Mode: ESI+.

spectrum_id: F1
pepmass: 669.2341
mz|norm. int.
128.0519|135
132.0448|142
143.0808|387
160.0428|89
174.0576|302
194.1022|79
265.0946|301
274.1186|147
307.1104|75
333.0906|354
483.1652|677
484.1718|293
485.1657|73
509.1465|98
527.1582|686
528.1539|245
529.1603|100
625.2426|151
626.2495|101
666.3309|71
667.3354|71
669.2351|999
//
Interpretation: Neutral losses: CO2 to 625.2426. Small ions: 143.0808 C6H11N2O2+. Eluted at 223 s.

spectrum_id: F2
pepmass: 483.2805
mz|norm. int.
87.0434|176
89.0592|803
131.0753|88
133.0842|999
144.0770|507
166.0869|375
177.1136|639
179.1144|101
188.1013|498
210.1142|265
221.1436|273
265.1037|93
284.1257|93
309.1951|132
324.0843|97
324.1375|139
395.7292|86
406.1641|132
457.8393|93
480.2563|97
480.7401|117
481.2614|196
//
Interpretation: Small ions: 166.0869 C9H12NO2+, 89.0592 C4H9O2+, 87.0434 C4H7O2+. Possible markers: 89.0592 (polyethylene glycol unit). Eluted at 213 s.

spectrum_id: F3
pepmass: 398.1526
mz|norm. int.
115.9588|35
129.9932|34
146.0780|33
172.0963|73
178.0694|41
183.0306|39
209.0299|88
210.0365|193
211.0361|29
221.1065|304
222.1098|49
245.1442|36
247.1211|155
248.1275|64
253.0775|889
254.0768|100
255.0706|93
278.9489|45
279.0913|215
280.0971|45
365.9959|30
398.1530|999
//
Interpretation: Fragments: 279.0913 C20H11N2+, 253.0775 C15H13N2S+, 221.1065 C15H13N2+. Likely O=C(O)COCCN1CCN(C2=Nc3ccccc3Sc3ccccc32)CC1 (C21H23N3O3S, [M+H]+). Eluted at 225 s.
Possible structures for C21H23N3O3S [M+H]+ (probability): O=C(O)COCCN1CCN(C2=Nc3ccccc3Sc3ccccc32)CC1, p=0.71; not listed, p=0.29

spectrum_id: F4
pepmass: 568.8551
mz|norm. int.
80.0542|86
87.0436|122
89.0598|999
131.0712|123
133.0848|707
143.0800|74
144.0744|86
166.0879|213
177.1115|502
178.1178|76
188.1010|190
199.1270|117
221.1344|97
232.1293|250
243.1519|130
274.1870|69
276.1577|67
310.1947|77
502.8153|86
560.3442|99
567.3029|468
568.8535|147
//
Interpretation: Small ions: 89.0598 C4H9O2+, 87.0436 C4H7O2+. Possible markers: 89.0598 (polyethylene glycol unit). Eluted at 221 s.

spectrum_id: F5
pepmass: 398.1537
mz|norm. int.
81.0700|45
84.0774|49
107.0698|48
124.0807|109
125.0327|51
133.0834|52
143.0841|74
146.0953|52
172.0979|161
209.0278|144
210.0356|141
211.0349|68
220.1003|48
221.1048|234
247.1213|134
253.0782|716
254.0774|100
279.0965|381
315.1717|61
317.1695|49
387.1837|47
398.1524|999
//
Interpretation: Tentatively O=C(O)COCCN1CCN(C2=Nc3ccccc3Sc3ccccc32)CC1 (C21H23N3O3S, [M+H]+). Likely class: Benzothiazepines. Eluted at 220 s.
Possible structures for C21H23N3O3S [M+H]+ (probability): O=C(O)COCCN1CCN(C2=Nc3ccccc3Sc3ccccc32)CC1, p=0.64; not listed, p=0.36

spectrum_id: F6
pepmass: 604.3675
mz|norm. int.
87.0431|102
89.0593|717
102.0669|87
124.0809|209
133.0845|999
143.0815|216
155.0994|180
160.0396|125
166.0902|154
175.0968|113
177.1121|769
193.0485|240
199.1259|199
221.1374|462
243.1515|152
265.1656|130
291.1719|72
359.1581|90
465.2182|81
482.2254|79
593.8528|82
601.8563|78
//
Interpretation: Best ion formula, uncertain: C30H54NO11+. A better scan would help confirm this. Eluted at 225 s.

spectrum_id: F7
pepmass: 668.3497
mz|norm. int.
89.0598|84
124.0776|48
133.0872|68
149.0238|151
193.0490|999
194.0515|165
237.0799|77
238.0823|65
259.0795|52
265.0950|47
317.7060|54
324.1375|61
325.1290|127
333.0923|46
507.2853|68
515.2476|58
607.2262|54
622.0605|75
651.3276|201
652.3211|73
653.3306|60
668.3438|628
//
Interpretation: Likely formula C30H50O15 ([M+NH4]+, ion C30H54NO15+). A better scan would help confirm this. Eluted at 227 s.

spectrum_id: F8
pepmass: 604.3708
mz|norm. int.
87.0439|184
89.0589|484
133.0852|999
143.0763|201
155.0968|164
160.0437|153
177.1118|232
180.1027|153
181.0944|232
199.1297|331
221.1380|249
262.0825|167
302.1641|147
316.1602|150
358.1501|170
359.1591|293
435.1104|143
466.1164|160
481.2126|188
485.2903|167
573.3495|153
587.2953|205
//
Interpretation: Best ion formula, uncertain: C30H54NO11+. A better scan would help confirm this. Eluted at 226 s.

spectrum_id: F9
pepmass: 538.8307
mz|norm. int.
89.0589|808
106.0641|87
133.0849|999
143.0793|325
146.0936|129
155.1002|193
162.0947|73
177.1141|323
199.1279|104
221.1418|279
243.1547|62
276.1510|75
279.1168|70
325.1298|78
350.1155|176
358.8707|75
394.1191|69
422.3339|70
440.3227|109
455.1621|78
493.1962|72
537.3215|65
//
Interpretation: Small ions: 106.0641 C7H8N+, 89.0589 C4H9O2+. Possible markers: 89.0589 (polyethylene glycol unit). Eluted at 220 s.

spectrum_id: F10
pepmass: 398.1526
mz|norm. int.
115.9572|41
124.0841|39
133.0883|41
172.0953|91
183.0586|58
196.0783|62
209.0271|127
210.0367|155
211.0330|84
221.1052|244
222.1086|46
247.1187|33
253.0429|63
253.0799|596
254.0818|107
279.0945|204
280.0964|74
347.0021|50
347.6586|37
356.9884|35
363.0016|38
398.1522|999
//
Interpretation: Peaks explained: 279.0945 C17H15N2S+, 253.0799 C15H13N2S+. Tentatively O=C(O)COCCN1CCN(C2=Nc3ccccc3Sc3ccccc32)CC1 (C21H23N3O3S, [M+H]+). Likely class: Benzothiazepines. Eluted at 219 s.
Possible structures for C21H23N3O3S [M+H]+ (probability): O=C(O)COCCN1CCN(C2=Nc3ccccc3Sc3ccccc32)CC1, p=0.65; O=COCOCCN1CCN(C2=Nc3ccccc3Sc3ccccc32)CC1, p=0.03; not listed, p=0.32

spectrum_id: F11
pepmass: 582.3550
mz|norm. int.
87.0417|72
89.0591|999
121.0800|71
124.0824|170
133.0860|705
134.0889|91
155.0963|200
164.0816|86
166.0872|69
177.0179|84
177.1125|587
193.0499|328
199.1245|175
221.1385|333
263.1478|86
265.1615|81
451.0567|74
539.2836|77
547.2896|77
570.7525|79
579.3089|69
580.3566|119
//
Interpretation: Small ions: 133.0860 C6H13O3+, 89.0591 C4H9O2+. Possible markers: 133.0860 (polyethylene glycol unit), 89.0591 (polyethylene glycol unit). Eluted at 223 s.

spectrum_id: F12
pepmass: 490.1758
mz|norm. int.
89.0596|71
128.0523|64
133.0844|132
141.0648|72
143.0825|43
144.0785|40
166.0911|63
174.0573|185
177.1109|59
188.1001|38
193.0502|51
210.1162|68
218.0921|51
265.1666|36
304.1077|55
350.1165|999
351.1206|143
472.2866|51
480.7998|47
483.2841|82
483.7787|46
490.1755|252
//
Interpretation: Small ions: 141.0648 C6H9N2O2+, 89.0596 C4H9O2+. Eluted at 213 s.

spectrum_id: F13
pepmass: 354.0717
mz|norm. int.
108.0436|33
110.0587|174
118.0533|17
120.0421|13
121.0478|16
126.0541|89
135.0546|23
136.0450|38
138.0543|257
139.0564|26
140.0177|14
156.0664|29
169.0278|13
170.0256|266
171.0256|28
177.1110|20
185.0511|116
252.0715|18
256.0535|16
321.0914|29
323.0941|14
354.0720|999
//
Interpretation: Tentatively 4'-O-Demethyl pantoprazole sulfide, COc1c(CSc2nc3ccc(OC(F)F)cc3[nH]2)[nH]ccc1=O (C15H13F2N3O3S, [M+H]+). Likely class: Benzimidazoles. Eluted at 213 s.
Possible structures for C15H13F2N3O3S [M+H]+ (probability): 4'-O-Demethyl pantoprazole sulfide, COc1c(CSc2nc3ccc(OC(F)F)cc3[nH]2)[nH]ccc1=O, p=0.68; not listed, p=0.32

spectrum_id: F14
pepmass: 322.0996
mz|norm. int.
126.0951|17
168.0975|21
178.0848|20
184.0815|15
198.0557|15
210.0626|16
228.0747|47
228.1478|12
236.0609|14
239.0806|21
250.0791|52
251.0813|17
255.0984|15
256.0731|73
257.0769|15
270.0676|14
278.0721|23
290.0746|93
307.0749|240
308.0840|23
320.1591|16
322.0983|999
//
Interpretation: Best ion formula, uncertain: C15H14F2N3O3+. Eluted at 220 s.

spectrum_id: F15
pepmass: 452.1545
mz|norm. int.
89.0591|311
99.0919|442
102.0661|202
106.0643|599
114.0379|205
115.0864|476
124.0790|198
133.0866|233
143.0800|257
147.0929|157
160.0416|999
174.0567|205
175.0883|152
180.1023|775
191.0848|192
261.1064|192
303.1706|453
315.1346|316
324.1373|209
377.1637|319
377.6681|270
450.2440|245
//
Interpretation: Small ions: 133.0866 C6H13O3+, 115.0864 C5H11N2O+, 106.0643 C7H8N+, 99.0919 C5H11N2+, 89.0591 C4H9O2+. Possible markers: 133.0866 (polyethylene glycol unit), 89.0591 (polyethylene glycol unit). Eluted at 212 s.

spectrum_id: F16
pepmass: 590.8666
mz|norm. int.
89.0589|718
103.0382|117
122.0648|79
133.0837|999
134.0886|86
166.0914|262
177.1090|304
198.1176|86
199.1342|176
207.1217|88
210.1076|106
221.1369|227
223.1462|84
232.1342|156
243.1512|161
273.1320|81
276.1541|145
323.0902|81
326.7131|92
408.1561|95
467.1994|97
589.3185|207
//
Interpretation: Small ions: 103.0382 C4H7O3+, 89.0589 C4H9O2+. Possible markers: 89.0589 (polyethylene glycol unit). Eluted at 224 s.

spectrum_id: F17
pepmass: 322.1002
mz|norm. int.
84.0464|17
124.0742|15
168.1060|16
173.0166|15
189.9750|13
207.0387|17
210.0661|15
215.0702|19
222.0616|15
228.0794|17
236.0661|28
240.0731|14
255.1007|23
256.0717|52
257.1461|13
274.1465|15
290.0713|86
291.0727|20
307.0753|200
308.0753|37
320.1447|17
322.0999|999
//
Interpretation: Best ion formula, uncertain: C15H14F2N3O3+. A better scan would help confirm this. Eluted at 221 s.

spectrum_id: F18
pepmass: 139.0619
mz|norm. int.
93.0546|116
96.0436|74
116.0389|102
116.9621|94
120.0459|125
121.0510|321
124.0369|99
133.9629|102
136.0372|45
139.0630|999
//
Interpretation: Neutral losses: H2O to 121.0510. Small ions: 93.0546 C3H9O3+. Eluted at 216 s.

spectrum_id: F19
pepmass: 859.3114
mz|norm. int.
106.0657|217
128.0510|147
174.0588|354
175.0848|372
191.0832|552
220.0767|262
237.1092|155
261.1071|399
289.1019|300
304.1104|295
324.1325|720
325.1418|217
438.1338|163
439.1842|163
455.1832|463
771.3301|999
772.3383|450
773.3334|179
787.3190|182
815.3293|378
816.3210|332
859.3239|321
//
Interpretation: Small ions: 106.0657 C7H8N+. Eluted at 212 s.

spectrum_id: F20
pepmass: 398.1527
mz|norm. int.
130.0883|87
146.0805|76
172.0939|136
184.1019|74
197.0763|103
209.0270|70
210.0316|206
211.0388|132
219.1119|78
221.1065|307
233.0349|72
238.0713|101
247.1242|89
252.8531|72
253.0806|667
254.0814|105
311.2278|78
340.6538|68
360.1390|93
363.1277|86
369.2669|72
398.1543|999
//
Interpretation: Assigned ions: 221.1065 C15H13N2+, 210.0316 C8H8N3O2S+. Likely formula C21H23N3O3S ([M+H]+, ion C21H24N3O3S+). Eluted at 218 s.

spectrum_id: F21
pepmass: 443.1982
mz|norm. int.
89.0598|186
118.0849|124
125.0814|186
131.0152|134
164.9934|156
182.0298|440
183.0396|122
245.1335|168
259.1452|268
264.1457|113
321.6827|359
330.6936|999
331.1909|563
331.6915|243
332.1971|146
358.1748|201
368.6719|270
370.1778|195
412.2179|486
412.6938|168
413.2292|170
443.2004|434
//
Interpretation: Small ions: 125.0814 C5H9N4+, 89.0598 C4H9O2+. Possible markers: 89.0598 (polyethylene glycol unit). Eluted at 225 s.

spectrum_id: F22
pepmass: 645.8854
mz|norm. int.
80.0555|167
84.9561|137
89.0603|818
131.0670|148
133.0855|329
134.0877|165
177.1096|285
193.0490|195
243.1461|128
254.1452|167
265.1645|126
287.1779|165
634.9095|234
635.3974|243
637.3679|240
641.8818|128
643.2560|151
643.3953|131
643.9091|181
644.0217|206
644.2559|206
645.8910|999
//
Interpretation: Small ions: 89.0603 C4H9O2+. Possible markers: 89.0603 (polyethylene glycol unit). Eluted at 228 s.

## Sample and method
Sample origin: Homo sapiens
Acquired on: maXis
Study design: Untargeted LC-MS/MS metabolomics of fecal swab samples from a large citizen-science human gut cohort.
Material: feces
Extract: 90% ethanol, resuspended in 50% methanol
Title: AmericanGut3K dataset
MassIVE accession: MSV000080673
